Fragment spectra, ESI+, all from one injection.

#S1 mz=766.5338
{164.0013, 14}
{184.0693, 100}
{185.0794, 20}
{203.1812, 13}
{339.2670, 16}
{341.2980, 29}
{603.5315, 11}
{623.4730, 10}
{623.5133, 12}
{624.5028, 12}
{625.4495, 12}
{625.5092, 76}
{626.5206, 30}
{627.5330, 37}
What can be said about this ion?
Composition C43H77NO8P+; not identified further. Class: Glycerophospholipids. It comes off at 7.8 min.

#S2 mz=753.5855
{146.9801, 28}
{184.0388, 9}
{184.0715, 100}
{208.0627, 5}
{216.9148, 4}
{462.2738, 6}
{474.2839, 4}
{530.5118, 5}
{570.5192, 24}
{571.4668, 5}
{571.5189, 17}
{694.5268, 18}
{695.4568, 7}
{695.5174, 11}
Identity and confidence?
Best ion formula, uncertain: C41H83N2NaO6P+. This scan alone may not settle the call. It comes off at 7.5 min.

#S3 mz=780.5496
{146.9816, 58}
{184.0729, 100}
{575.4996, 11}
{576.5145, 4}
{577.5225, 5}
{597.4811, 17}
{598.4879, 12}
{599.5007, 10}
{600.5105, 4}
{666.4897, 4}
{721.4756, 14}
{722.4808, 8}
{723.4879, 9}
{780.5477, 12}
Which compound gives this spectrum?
Precursor loses C3H9N to 721.4756. Best ion formula, uncertain: C42H80NNaO8P+. Class: Glycerophospholipids. It comes off at 7.5 min.

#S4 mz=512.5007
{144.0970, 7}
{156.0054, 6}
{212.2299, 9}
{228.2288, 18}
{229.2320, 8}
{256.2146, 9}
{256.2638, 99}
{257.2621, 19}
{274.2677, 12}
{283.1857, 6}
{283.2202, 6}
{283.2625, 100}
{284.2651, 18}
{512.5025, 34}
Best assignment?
Composition C32H66NO3+; not identified further. This scan alone may not settle the call. It comes off at 7.5 min.

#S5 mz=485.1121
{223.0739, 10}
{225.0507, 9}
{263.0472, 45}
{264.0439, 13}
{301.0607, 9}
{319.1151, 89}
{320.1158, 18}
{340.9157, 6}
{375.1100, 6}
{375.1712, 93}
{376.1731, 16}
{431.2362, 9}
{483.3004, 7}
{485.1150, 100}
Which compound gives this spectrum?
Best ion formula, uncertain: C23H21F3N2NaO3S+. Another ion of the same compound would help confirm this. It comes off at 7.0 min.

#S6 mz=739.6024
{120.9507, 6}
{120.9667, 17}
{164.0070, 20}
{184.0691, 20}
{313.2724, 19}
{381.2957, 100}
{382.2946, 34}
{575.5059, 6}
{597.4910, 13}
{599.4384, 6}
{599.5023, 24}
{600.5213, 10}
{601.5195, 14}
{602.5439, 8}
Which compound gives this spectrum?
Composition C42H84NaO8+; not identified further. This scan alone may not settle the call. It comes off at 7.7 min.

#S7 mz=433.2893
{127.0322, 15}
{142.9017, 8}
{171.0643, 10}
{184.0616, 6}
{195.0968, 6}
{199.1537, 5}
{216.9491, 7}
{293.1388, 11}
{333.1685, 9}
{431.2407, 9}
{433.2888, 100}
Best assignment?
Best ion formula, uncertain: C24H42NaO5+. Another ion of the same compound would help confirm this. It comes off at 6.7 min.

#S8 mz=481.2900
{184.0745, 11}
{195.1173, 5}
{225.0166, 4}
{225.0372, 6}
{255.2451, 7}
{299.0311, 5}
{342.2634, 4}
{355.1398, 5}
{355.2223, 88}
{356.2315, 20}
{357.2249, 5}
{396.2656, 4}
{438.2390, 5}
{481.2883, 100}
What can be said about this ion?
Main product ions: 355.2223 C21H32NaO3+, 195.1173 C15H15+. Ion C28H42NaO5+, likely [M+Na]+ of C28H42O5; structure open. It comes off at 7.2 min.
Ranked candidates for C28H42O5 [M+Na]+: Chaxine B, CC(C)C(C)C=CC(C)C1CCC2C(=CC(=O)OC3(C)CCC(O)CC3=O)C(=O)CCC21C 0.30; CC(C)C(C)C=CC(C)C1CCC2C(=CC(=O)OC3CCC(C)(O)C(=O)C3)C(=O)CCC21C 0.03; none of these 0.67

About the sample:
Source given for the study: animalia
MS platform: maXis
Preparation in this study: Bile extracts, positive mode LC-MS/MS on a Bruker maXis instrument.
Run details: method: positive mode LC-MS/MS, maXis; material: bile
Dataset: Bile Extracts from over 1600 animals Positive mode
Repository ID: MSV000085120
